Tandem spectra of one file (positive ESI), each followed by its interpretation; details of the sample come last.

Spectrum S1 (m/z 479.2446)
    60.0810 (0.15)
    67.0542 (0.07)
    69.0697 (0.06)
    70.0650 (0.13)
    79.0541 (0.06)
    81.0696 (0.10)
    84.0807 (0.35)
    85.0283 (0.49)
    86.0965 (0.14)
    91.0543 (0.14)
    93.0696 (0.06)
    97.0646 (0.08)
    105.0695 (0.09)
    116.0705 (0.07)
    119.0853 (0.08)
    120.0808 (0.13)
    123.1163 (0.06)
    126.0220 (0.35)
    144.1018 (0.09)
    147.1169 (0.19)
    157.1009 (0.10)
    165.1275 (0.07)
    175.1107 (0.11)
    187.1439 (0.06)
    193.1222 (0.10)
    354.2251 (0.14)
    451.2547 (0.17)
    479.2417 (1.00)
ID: Small ions: 165.1275 C11H17O+, 157.1009 C12H13+, 147.1169 C11H15+, 144.1018 C7H14NO2+, 123.1163 C9H15+, 120.0808 C8H10N+, 119.0853 C9H11+, 116.0705 C5H10NO2+, 105.0695 C8H9+, 97.0646 C6H9O+, 93.0696 C7H9+, 91.0543 C7H7+, 86.0965 C5H12N+, 85.0283 C4H5O2+, 84.0807 C5H10N+, 81.0696 C6H9+, 79.0541 C6H7+, 70.0650 C4H8N+, 69.0697 C5H9+, 67.0542 C5H7+, 60.0810 C3H10N+. Often a marker: 120.0808 (phenylalanine immonium), 91.0543 (benzyl or tropylium), 86.0965 (leucine or isoleucine immonium); isomers are possible. Ranked ion formulas (unconfirmed): C30H31N4O2+ (score 0.18, explains 90%). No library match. RT 4.2 min.

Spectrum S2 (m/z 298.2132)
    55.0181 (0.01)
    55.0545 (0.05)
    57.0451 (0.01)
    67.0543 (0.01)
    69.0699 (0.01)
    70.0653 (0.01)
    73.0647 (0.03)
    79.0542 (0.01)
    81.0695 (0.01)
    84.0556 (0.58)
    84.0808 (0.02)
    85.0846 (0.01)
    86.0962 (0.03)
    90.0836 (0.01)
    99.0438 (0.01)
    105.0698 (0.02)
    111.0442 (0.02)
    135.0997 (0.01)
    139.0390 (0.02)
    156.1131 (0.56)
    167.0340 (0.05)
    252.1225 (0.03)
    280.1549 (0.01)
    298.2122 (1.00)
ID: Ion formula probably C15H28N3O3+. This ion alone may not settle the call. RT 4.2 min.
Fragment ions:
55.0545: C4H7+
73.0647: C4H9O+
84.0556: C3H6N3+
84.0808: C5H10N+
86.0962: C5H12N+
105.0698: C8H9+ (C7H19N3O3 lost)
156.1131: C7H14N3O+ (C8H14O2 lost)
298.2122: C15H28N3O3+ (precursor)

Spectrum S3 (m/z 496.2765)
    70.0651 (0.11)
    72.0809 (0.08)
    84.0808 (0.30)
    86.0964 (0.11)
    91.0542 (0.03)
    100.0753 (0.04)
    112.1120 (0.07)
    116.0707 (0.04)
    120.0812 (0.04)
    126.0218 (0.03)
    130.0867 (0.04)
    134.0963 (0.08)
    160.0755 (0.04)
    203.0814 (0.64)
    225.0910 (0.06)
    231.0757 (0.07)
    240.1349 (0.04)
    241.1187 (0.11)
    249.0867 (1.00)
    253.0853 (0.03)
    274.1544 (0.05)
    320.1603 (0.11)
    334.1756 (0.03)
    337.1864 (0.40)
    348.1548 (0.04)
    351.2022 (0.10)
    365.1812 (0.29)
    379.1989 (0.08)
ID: Small ions: 134.0963 C9H12N+, 112.1120 C7H14N+, 86.0964 C5H12N+, 84.0808 C5H10N+, 72.0809 C4H10N+, 70.0651 C4H8N+. Often a marker: 84.0808 (lysine or pipecolate immonium); isomers are possible. Formula: undetermined. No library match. RT 4.2 min.

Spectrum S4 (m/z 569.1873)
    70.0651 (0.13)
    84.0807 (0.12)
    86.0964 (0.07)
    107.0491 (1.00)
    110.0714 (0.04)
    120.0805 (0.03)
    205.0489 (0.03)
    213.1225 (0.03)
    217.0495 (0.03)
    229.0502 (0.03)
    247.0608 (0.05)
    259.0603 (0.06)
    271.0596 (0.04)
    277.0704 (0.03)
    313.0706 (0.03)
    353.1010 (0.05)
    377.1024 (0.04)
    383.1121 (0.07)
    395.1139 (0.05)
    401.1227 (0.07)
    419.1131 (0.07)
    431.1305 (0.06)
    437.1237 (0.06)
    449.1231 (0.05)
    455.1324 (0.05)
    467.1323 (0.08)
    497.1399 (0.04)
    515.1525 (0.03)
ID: Small ions: 107.0491 C7H7O+, 86.0964 C5H12N+, 84.0807 C5H10N+, 70.0651 C4H8N+. Formula: undetermined. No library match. RT 4.2 min.

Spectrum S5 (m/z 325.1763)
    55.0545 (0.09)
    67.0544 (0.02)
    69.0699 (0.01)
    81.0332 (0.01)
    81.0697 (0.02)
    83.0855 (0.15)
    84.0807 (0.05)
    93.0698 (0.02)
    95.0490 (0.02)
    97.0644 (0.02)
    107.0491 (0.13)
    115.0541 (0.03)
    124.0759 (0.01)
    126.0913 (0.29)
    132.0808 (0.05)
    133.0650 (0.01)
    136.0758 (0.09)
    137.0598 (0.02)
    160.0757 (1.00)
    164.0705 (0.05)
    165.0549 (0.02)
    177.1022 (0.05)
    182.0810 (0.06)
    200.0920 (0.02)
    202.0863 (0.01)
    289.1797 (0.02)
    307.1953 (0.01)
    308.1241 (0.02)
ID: Ion formula probably C16H25N2O5+. This ion alone may not settle the call. RT 4.2 min.
Fragment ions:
55.0545: C4H7+
83.0855: C6H11+
84.0807: C5H10N+
107.0491: C7H7O+
126.0913: C7H12NO+ (C9H13NO4 lost)
132.0808: C9H10N+ (C7H15NO5 lost)
136.0758: C8H10NO+ (C8H15NO4 lost)
160.0757: C10H10NO+ (C6H15NO4 lost)
164.0705: C9H10NO2+ (C7H15NO3 lost)
177.1022: C10H13N2O+ (C6H12O4 lost)
182.0810: C9H12NO3+ (C7H13NO2 lost)

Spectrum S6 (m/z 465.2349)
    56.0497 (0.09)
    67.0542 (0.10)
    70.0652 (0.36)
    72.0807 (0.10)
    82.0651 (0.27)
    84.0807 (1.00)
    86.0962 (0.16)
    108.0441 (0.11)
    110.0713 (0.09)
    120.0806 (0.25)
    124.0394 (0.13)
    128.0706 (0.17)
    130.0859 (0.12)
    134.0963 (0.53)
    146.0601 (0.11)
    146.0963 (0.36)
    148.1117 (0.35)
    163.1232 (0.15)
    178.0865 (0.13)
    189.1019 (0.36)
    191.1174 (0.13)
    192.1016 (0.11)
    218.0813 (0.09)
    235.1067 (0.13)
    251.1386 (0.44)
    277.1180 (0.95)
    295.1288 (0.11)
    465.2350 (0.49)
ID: Ion formula probably C22H33N4O7+. This spectrum alone may not be enough to confirm it. RT 4.2 min.
Fragment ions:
56.0497: C3H6N+
67.0542: C5H7+
70.0652: C4H8N+
72.0807: C4H10N+
82.0651: C5H8N+
84.0807: C5H10N+
86.0962: C5H12N+
108.0441: C6H6NO+
110.0713: C5H8N3+
120.0806: C8H10N+
124.0394: C6H6NO2+
128.0706: C6H10NO2+
130.0859: C6H12NO2+
134.0963: C9H12N+
146.0601: C9H8NO+
146.0963: C10H12N+
148.1117: C10H14N+
163.1232: C10H15N2+
178.0865: C10H12NO2+
189.1019: C11H13N2O+
191.1174: C11H15N2O+
192.1016: C11H14NO2+
218.0813: C12H12NO3+
235.1067: C12H15N2O3+
251.1386: C13H19N2O3+
277.1180: C14H17N2O4+ (C8H16N2O3 lost)
295.1288: C14H19N2O5+ (C8H14N2O2 lost)
465.2350: C22H33N4O7+ (precursor)

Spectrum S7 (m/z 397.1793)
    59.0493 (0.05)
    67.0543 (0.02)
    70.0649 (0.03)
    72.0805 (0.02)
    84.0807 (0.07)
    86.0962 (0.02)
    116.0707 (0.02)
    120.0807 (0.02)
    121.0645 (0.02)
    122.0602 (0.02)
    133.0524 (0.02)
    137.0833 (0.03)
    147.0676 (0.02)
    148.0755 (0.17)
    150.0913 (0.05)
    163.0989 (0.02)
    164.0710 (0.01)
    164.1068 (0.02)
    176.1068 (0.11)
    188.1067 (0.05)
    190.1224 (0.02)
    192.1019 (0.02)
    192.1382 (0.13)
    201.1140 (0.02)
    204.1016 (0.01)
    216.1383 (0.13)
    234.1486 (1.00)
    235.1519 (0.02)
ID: Ion formula probably C19H29N2O5S+. RT 4.2 min.
Fragment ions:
59.0493: C3H7O+
84.0807: C5H10N+
148.0755: C9H10NO+
150.0913: C9H12NO+
176.1068: C11H14NO+
188.1067: C12H14NO+
192.1382: C12H18NO+
216.1383: C14H18NO+ (C5H11NO4S lost)
234.1486: C14H20NO2+ (C5H9NO3S lost)

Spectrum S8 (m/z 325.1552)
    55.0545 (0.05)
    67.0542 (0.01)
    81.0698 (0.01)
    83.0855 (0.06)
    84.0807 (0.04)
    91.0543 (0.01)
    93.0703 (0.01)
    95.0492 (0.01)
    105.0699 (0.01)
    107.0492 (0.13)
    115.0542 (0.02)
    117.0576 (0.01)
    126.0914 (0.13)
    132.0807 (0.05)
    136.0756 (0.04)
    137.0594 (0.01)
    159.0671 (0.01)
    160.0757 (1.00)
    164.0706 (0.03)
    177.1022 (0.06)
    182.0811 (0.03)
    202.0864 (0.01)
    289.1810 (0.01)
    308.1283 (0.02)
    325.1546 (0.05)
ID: Tentatively O=C(CCc1ccc(O)cc1)NCCc1c[nH]c2ccc(O)cc12 (C19H20N2O3, [M+H]+). Class: Indoles and derivatives. RT 4.3 min.
Fragment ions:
55.0545: C4H7+
83.0855: C6H11+
84.0807: C5H10N+
107.0492: C7H7O+
126.0914: C7H12NO+ (C12H9NO2 lost)
132.0807: C9H10N+ (C10H11NO3 lost)
160.0757: C10H10NO+ (C9H11NO2 lost)
177.1022: C10H13N2O+ (C9H8O2 lost)
325.1546: C19H21N2O3+ (precursor)
Candidates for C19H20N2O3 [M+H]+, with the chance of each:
O=C(CCc1ccc(O)cc1)NCCc1c[nH]c2ccc(O)cc12 65%
not listed 35%

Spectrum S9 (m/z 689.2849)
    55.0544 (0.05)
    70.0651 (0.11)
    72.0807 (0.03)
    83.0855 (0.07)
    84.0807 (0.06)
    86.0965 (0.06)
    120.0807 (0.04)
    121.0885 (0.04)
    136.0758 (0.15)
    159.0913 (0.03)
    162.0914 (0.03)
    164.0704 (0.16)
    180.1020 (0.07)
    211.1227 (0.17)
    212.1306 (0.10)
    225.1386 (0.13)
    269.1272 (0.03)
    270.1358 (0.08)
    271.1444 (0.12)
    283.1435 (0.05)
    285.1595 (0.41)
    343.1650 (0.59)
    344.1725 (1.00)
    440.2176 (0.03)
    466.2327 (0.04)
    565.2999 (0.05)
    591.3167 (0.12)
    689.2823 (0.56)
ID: Small ions: 136.0758 C8H10NO+, 86.0965 C5H12N+, 84.0807 C5H10N+, 83.0855 C6H11+, 70.0651 C4H8N+, 55.0544 C4H7+. Formula: undetermined. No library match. RT 4.3 min.

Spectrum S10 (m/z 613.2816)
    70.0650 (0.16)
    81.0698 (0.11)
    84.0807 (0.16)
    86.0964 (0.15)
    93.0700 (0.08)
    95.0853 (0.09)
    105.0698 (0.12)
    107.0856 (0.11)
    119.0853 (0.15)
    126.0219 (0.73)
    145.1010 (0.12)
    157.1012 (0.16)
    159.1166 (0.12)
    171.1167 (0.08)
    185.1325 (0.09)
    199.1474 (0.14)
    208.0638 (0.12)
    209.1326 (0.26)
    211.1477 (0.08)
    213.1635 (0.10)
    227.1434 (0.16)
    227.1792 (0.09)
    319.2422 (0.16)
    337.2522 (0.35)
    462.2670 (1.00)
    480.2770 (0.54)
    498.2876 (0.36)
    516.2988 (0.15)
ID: Composition C26H49N2O10S2+; not identified further. Class: Steroids and steroid derivatives. RT 4.3 min.
Fragment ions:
70.0650: C4H8N+
81.0698: C6H9+
84.0807: C5H10N+
86.0964: C5H12N+
93.0700: C7H9+
95.0853: C7H11+
105.0698: C8H9+
107.0856: C8H11+
119.0853: C9H11+
126.0219: C2H8NO3S+
145.1010: C11H13+
157.1012: C12H13+
159.1166: C12H15+
171.1167: C13H15+
185.1325: C14H17+
199.1474: C15H19+
208.0638: C7H14NO4S+
211.1477: C16H19+
213.1635: C16H21+
227.1434: C16H19O+
227.1792: C17H23+
516.2988: C26H46NO7S+ (H3NO3S lost)

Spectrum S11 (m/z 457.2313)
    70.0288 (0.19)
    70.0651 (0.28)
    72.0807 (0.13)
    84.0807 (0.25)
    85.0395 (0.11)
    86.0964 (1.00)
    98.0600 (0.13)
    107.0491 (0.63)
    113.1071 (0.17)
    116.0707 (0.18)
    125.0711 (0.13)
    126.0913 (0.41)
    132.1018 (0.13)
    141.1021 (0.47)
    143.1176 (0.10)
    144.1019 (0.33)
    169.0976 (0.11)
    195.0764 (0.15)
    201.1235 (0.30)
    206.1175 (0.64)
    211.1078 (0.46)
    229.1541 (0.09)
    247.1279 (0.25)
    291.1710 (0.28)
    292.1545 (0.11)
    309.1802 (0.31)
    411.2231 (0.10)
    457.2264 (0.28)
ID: Small ions: 144.1019 C7H14NO2+, 141.1021 C7H13N2O+, 132.1018 C6H14NO2+, 126.0913 C7H12NO+, 125.0711 C6H9N2O+, 116.0707 C5H10NO2+, 113.1071 C6H13N2+, 107.0491 C7H7O+, 98.0600 C5H8NO+, 86.0964 C5H12N+, 85.0395 C3H5N2O+, 84.0807 C5H10N+, 72.0807 C4H10N+, 70.0651 C4H8N+, 70.0288 C3H4NO+. Often a marker: 86.0964 (leucine or isoleucine immonium), 84.0807 (lysine or pipecolate immonium), 70.0651 (proline immonium); isomers are possible. Ranked ion formulas (unconfirmed): C23H34N2NaO6+ (score 0.19, explains 100%). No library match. RT 4.4 min.

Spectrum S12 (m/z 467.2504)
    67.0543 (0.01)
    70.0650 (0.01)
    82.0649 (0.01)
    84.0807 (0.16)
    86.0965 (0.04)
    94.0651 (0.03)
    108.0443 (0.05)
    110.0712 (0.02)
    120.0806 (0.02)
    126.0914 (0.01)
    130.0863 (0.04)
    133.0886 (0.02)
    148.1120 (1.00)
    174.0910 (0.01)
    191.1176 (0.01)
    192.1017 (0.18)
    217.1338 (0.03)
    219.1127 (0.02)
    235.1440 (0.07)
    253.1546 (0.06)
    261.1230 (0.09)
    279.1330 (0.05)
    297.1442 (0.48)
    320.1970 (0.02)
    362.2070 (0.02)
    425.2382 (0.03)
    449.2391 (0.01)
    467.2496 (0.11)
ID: Ion formula probably C22H35N4O7+. Class: Carboxylic acids and derivatives. RT 4.4 min.
Fragment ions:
84.0807: C5H10N+
108.0443: C6H6NO+
148.1120: C10H14N+
192.1017: C11H14NO2+
235.1440: C13H19N2O2+
253.1546: C13H21N2O3+
261.1230: C14H17N2O3+
279.1330: C14H19N2O4+ (C8H16N2O3 lost)
297.1442: C14H21N2O5+ (C8H14N2O2 lost)
467.2496: C22H35N4O7+ (precursor)

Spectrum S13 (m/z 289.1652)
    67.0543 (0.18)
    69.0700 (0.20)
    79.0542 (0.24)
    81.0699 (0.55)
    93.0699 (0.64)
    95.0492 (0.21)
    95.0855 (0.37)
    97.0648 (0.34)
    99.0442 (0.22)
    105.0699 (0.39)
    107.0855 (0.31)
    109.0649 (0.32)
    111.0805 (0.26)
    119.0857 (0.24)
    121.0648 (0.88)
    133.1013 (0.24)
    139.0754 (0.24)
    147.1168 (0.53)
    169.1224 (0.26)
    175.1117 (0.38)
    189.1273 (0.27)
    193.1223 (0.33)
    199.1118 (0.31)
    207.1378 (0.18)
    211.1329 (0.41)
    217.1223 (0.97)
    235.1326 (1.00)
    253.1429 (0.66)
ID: Mass differences fit 2 H2O to 253.1429, 3 H2O to 235.1326. Small ions: 169.1224 C10H17O2+, 111.0805 C7H11O+, 109.0649 C7H9O+, 107.0855 C8H11+, 99.0442 C5H7O2+, 97.0648 C6H9O+, 95.0855 C7H11+, 95.0492 C6H7O+, 93.0699 C7H9+, 81.0699 C6H9+, 79.0542 C6H7+, 69.0700 C5H9+, 67.0543 C5H7+. Formula: undetermined. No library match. RT 4.4 min.

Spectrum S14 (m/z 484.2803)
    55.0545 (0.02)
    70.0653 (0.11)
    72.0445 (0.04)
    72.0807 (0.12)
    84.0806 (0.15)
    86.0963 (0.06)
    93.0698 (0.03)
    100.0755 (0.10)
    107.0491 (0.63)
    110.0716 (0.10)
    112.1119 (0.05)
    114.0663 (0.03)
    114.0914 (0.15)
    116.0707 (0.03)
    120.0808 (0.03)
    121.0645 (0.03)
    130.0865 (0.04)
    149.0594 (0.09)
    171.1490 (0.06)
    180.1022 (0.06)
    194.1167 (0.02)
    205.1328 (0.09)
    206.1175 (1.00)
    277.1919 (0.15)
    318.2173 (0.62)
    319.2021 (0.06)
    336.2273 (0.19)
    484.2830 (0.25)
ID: Tentatively CC(=O)NCCCCN(CCCNC(=O)CCc1ccc(O)cc1)C(=O)CCc1ccc(O)cc1 (C27H37N3O5, [M+H]+). RT 4.4 min.
Fragment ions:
70.0653: C4H8N+
72.0445: C3H6NO+
72.0807: C4H10N+
84.0806: C5H10N+
86.0963: C5H12N+
100.0755: C5H10NO+
107.0491: C7H7O+
110.0716: C5H8N3+
112.1119: C7H14N+
114.0914: C6H12NO+
149.0594: C9H9O2+
171.1490: C9H19N2O+
180.1022: C10H14NO2+
205.1328: C12H17N2O+
206.1175: C12H16NO2+
277.1919: C16H25N2O2+
318.2173: C18H28N3O2+ (C9H10O3 lost)
319.2021: C18H27N2O3+ (C9H11NO2 lost)
336.2273: C18H30N3O3+ (C9H8O2 lost)
484.2830: C27H38N3O5+ (precursor)
Candidates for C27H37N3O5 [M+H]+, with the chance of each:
CC(=O)NCCCCN(CCCNC(=O)CCc1ccc(O)cc1)C(=O)CCc1ccc(O)cc1 63%
not listed 37%

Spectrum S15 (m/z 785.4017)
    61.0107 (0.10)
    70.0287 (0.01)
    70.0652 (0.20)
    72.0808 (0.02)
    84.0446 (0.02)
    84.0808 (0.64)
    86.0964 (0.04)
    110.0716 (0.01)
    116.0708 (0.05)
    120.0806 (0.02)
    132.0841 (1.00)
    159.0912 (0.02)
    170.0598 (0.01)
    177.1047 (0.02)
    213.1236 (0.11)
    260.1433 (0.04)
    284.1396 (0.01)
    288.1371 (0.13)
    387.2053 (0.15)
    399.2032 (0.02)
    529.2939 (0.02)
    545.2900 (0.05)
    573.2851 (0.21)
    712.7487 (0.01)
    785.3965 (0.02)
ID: C38H57N8O8S+; most likely C38H56N8O8S as [M+H]+. No structure assigned. RT 4.4 min.
Fragment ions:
61.0107: C2H5S+
70.0652: C4H8N+
84.0808: C5H10N+
116.0708: C5H10NO2+
132.0841: C6H14NS+
785.3965: C38H57N8O8S+ (precursor)
Candidates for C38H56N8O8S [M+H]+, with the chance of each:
CSCCC(C(=O)NC(CCC(N)=O)C(=O)NC(C(=O)NC(Cc1c[nH]c2ccccc12)C(=O)N1CCCC1C(=O)N1CCCC1C(=O)O)C(C)C)N(C)C (in silico) 10%
not listed 90%

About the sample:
Organism or sample type: Mus musculus
MS platform: Q Exactive
Material: feces
Method: Q Exactive
Strain: C57BL/6J
Study: Hyperglycemic Gut Antibiotic Resilience
